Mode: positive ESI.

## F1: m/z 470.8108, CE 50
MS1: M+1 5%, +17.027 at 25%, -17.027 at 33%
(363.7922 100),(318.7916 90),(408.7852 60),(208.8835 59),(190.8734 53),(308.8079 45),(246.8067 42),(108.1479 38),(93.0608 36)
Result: Reads as inorganic or metal-containing ion. (p = 0.65). Observed at 634 s.

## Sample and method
Species: Homo sapiens (uninfected)
Instrument: Thermo Orbitrap Exploris 240
Dose: 41 µM
Health: uninfected
Time: 8 h
Material: red blood cells
Sample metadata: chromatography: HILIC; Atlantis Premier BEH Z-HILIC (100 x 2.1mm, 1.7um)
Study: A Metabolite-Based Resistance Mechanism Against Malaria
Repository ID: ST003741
